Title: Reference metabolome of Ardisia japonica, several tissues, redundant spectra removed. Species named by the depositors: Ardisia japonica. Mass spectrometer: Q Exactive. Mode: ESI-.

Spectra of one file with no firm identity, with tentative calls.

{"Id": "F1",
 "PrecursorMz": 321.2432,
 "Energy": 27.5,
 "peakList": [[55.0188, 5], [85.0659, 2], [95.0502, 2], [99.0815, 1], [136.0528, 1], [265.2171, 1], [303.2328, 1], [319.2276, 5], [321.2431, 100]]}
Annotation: The ion is C20H33O3-. Confidence 1.00.

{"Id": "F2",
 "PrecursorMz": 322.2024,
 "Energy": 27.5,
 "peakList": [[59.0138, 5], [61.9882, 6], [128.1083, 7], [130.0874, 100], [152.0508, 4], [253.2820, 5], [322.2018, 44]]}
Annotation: Fragment formulas: 152.0508 C11H6N-, 130.0874 C6H12NO2-, 128.1083 C7H14NO-, 59.0138 C2H3O2-. [M-H]- of C18H29NO4; a weak lead is JA-L-Ile, CCC=CCC1C(=O)CCC1CC(=O)NC(C(=O)O)C(C)CC or something close to it. Class: Carboxylic acids and derivatives. Confidence 0.53.
Ranked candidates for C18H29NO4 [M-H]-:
- JA-L-Ile, CCC=CCC1C(=O)CCC1CC(=O)NC(C(=O)O)C(C)CC (0.48)
- CCC=CCC1C(=O)CCC1CC(=O)NC(CC(C)C)C(=O)O (0.16)
- not listed (0.36)

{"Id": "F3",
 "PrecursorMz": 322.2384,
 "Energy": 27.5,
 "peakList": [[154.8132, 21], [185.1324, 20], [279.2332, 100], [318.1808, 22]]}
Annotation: Ion formula probably C19H32NO3-. Confidence 0.68.

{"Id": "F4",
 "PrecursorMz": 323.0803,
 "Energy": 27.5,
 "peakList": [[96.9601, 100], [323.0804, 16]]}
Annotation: C12H19O8S-; most likely C12H20O8S as [M-H]-. No structure assigned. Confidence 0.82.

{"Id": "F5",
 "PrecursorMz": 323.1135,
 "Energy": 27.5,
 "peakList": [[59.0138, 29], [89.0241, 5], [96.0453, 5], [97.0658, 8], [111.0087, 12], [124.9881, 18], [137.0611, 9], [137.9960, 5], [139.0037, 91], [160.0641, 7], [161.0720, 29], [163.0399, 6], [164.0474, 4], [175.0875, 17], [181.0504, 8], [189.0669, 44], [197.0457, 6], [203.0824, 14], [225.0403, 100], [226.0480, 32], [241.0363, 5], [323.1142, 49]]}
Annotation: C16H19O7-; most likely C16H20O7 as [M-H]-. No structure assigned. Confidence 0.74.

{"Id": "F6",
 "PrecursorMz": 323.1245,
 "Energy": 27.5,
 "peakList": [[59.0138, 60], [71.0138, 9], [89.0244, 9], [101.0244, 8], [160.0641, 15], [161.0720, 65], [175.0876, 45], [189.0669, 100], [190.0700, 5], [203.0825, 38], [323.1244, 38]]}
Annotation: Fragments: 203.0825 C11H11N2O2-, 189.0669 C10H9N2O2-, 175.0876 C10H11N2O-, 161.0720 C9H9N2O-, 71.0138 C3H3O2-, 59.0138 C2H3O2-. [M-H]- of C15H20N2O6, probably Quinoxalinedione + 2Methyl +, Cc1cc2[nH]c(=O)c(=O)n(CC(O)C(O)C(O)CO)c2cc1C. Class: Diazanaphthalenes. Confidence 0.83.
Ranked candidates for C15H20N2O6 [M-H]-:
- Quinoxalinedione + 2Methyl +, Cc1cc2[nH]c(=O)c(=O)n(CC(O)C(O)C(O)CO)c2cc1C (0.83)
- not listed (0.17)

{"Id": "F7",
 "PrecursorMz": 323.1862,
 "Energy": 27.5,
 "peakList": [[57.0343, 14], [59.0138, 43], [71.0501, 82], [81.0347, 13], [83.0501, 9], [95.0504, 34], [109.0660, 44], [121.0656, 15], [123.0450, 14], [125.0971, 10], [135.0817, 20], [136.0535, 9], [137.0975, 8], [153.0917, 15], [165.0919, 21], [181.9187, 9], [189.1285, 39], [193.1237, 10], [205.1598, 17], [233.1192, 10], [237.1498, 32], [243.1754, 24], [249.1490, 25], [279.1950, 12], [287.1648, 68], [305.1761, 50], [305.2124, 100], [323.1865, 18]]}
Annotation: The ion is C18H27O5-. Confidence 1.00.

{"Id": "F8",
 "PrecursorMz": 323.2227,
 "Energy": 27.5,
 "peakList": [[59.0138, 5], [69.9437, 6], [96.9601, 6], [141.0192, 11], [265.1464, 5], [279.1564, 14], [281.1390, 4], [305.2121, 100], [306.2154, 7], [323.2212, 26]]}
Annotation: C19H31O4-; most likely C19H32O4 as [M-H]-. No structure assigned. Confidence 0.88.
